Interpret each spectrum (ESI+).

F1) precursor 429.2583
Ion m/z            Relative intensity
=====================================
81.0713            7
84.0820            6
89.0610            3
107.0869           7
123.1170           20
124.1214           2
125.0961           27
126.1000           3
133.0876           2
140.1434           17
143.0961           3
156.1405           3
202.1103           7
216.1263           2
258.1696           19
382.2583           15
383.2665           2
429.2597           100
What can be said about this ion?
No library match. No formula scored well. By mass alone: 140.1434 C9H18N+, 125.0961 C8H13O+, 123.1170 C9H15+. Elutes at 184 s.

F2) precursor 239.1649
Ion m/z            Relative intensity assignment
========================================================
89.0602            16
95.0869            7
97.0659            4
101.0603           13                 C5H9O2+
105.0340           13                 C7H5O+
109.1022           4
111.0815           4
121.1029           28
123.0806           100                C8H11O+
124.0856           10
133.0878           8
139.1126           5                  C9H15O+
145.1024           3
163.0776           11
163.1120           15                 C11H15O+ (loss of C3H8O2)
181.1247           8
195.1253           9
239.1666           9                  C14H23O3+ (precursor)
Best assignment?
C14H23O3+; most likely C14H22O3 as [M+H]+. No structure assigned. Elutes at 208 s.

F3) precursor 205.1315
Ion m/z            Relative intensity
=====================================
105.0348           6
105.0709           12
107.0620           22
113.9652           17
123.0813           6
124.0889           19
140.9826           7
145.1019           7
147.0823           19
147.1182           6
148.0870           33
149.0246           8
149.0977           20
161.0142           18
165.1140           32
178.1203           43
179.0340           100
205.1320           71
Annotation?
Best ion formula, uncertain: C10H18N2NaO+. This scan alone may not settle the call. Elutes at 188 s.

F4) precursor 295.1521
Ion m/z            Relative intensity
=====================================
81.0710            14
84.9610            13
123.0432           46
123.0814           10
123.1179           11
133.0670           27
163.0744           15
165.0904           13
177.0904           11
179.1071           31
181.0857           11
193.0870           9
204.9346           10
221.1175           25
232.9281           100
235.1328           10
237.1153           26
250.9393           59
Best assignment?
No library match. No formula scored well. Losses from the precursor: C2H4O2 to 235.1328. By mass alone: 123.0814 C8H11O+. Elutes at 196 s.

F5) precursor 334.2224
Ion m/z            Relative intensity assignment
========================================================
79.0554            5                  C6H7+
81.0709            5                  C6H9+
85.0660            19
93.0711            7                  C7H9+
95.0499            5                  C6H7O+
95.0870            23
97.0653            33                 C6H9O+
99.0453            17                 C5H7O2+
101.0601           28                 C5H9O2+
111.0819           9
113.0600           100                C6H9O2+
114.0642           6
115.0768           6
121.1024           6                  C9H13+
123.0822           15
125.0979           6
131.0716           7                  C6H11O3+
137.0977           6
Which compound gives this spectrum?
Best ion formula, uncertain: C16H32NO6+. This spectrum alone may not be enough to confirm it. Elutes at 203 s.

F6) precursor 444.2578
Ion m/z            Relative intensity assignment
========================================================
81.0706            17                 C6H9+
84.0822            15
99.0456            11
101.0249           9
102.0917           11                 C5H12NO+
115.0393           14                 C5H7O3+
123.1171           47                 C9H15+
129.0564           10
159.0651           23                 C7H11O4+
173.0808           22                 C8H13O4+
176.0937           3
216.1230           93                 C10H18NO4+
217.1261           12
230.1385           100                C11H20NO4+
231.1416           17
242.1418           3
256.1577           3
444.2592           66                 C22H38NO8+ (precursor)
What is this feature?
Best ion formula, uncertain: C22H38NO8+. Elutes at 178 s.
Candidates for C22H37NO8 [M+H]+, with the chance of each: CCOC(=O)CCC(=O)OCCN1C(C)(C)CC(OC(=O)CCC(=O)OC)CC1(C)C (in silico), p=0.12; none of these, p=0.88

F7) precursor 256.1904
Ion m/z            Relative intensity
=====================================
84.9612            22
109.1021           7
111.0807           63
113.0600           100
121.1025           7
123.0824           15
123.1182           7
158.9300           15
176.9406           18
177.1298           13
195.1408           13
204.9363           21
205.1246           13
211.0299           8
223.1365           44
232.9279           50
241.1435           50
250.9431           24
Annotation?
C14H26NO3+; most likely C14H22O3 as [M+NH4]+. No structure assigned. Much of the strong signal is not assigned to this ion. Elutes at 195 s.

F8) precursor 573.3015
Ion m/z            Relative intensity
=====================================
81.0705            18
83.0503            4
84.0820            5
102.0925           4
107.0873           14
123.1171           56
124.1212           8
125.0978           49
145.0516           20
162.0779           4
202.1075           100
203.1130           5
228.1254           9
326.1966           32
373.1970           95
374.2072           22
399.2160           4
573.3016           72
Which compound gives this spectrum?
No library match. No formula scored well. By mass alone: 145.0516 C7H5N4+, 123.1171 C9H15+, 81.0705 C6H9+. Elutes at 191 s.

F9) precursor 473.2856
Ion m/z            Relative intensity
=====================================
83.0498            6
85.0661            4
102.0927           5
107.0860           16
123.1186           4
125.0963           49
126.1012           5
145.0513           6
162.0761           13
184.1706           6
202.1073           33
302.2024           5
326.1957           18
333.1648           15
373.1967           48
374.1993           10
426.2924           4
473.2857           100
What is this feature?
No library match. No formula scored well. By mass alone: 145.0513 C7H5N4+, 125.0963 C8H13O+, 107.0860 C8H11+, 83.0498 C5H7O+. Elutes at 171 s.

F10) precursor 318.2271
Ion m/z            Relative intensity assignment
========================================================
95.0870            21
97.0663            39
99.0446            41                 C5H7O2+
99.0817            8
101.0609           14                 C5H9O2+
109.1025           8
115.0766           8                  C6H11O2+
121.1029           32
123.0807           100                C8H11O+
137.0979           21
157.0876           16
163.1127           6                  C11H15O+
181.1249           50
182.1277           7
215.1306           6
221.1564           20
239.1639           51                 C14H23O3+ (loss of C2H9NO2)
255.1611           7
Which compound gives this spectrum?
Best ion formula, uncertain: C16H32NO5+. This spectrum alone may not be enough to confirm it. Elutes at 199 s.

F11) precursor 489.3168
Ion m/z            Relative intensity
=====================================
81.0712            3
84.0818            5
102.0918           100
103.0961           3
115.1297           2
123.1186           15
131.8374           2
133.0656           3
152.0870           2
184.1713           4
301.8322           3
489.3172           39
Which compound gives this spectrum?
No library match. Candidate ion formulas, none certain: C24H45N2O8+ (40% of fragment height). By mass alone: 102.0918 C5H12NO+. Elutes at 183 s.

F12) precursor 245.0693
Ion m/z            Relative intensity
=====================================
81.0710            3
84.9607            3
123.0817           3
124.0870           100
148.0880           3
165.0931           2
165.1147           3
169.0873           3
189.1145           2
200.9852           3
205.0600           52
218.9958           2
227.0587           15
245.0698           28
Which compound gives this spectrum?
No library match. No formula scored well. Losses from the precursor: H2O to 227.0587. By mass alone: 124.0870 C6H10N3+. Elutes at 169 s.

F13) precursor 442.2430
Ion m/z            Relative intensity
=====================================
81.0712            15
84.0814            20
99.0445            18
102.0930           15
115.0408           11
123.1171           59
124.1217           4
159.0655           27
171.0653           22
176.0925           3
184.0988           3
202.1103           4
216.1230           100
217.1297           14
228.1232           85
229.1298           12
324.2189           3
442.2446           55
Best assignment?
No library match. No formula scored well. By mass alone: 123.1171 C9H15+, 99.0445 C5H7O2+, 84.0814 C5H10N+. Elutes at 184 s.

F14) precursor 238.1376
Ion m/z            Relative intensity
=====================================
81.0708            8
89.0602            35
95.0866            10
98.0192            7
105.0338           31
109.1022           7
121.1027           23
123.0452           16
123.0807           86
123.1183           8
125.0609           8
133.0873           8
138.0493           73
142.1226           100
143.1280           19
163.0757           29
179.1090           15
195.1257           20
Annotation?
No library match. No formula scored well. Elutes at 205 s.

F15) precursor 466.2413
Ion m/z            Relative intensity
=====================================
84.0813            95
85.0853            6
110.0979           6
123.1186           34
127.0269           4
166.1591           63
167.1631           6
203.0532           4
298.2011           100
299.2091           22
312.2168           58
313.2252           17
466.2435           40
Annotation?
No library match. Candidate ion formulas, none certain: C22H37NNaO8+ (78% of fragment height). By mass alone: 166.1591 C11H20N+, 84.0813 C5H10N+. Elutes at 177 s.

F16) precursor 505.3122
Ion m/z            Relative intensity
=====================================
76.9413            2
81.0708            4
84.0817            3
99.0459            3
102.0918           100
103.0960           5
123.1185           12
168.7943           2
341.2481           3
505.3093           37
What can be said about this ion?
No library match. Candidate ion formulas, none certain: C24H45N2O9+ (45% of fragment height). By mass alone: 102.0918 C5H12NO+. Elutes at 197 s.

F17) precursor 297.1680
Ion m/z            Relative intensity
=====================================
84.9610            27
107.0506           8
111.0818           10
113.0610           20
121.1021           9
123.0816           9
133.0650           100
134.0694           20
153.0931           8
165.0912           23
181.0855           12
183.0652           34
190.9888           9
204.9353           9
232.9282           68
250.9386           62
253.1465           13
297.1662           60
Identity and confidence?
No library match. No formula scored well. Elutes at 188 s.

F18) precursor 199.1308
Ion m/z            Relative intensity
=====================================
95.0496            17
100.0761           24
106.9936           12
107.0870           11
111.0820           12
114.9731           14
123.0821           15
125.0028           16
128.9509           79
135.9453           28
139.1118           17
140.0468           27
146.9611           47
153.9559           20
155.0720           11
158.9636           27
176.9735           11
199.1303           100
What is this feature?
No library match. No formula scored well. Elutes at 171 s.

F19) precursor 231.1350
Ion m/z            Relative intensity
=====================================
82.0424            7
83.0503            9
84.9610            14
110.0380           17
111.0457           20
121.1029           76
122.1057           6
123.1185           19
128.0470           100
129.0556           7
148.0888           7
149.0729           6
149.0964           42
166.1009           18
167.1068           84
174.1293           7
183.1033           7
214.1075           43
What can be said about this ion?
Ion formula C13H20NaO2+; adduct and structure open. This ion alone may not settle the call. Much of the strong signal is not assigned to this ion. Elutes at 194 s.

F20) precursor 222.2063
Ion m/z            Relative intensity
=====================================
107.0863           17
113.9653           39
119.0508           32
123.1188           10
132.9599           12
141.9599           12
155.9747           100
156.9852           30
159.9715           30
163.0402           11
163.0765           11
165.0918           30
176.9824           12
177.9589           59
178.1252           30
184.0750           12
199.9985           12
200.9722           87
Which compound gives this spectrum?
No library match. No formula scored well. Elutes at 173 s.

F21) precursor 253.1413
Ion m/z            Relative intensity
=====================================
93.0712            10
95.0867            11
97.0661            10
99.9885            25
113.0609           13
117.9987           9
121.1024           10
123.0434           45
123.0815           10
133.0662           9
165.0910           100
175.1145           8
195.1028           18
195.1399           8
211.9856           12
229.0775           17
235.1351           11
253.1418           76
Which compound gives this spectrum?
Best ion formula, uncertain: C12H22NaO4+. Elutes at 181 s.

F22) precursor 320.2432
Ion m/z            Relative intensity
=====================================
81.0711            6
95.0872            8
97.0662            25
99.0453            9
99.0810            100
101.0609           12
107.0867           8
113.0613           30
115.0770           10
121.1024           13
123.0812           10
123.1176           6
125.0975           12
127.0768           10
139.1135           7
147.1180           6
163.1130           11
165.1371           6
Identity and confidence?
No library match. No formula scored well. By mass alone: 123.1176 C9H15+, 99.0810 C6H11O+. Elutes at 187 s.

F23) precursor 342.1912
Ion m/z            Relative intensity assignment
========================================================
81.0710            6                  C6H9+
84.0818            7                  C5H10N+
86.0615            33
88.9462            5
100.0768           7                  C5H10NO+
102.0925           6                  C5H12NO+
105.0351           80
123.1170           68                 C9H15+
163.0634           13                 C9H9NO2+•
163.0753           100                C10H11O2+
168.1384           52                 C10H18NO+
189.1241           6
202.1100           9
203.8382           5
224.9419           12
What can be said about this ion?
Best ion formula, uncertain: C17H28NO6+. Elutes at 192 s.

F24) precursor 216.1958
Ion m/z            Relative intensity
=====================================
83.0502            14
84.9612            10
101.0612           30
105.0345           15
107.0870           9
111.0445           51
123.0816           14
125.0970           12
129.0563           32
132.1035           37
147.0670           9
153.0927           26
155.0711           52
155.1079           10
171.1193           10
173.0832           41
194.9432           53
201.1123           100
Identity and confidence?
Best ion formula, uncertain: C12H26NO2+. This spectrum alone may not be enough to confirm it. Much of the strong signal is not assigned to this ion. Elutes at 193 s.

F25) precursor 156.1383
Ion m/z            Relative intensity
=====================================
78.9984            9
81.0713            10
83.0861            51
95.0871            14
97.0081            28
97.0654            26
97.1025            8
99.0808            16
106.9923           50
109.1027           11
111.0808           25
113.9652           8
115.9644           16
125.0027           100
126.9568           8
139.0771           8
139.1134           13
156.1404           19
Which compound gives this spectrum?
Ion formula C9H18NO+; adduct and structure open. This scan alone may not settle the call. Much of the strong signal is not assigned to this ion. Elutes at 186 s.

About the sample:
Organism listed for the study: Bike
Instrument: Q Exactive
Study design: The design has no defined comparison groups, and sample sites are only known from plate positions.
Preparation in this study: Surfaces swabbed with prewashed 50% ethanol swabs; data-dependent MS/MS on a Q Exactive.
Sample metadata: setting: bike and helmet surfaces; extract: 50% ethanol swab; material: swab of bike, helmet or lock surface
Project: Wide MS Course Human Habitat Group 1
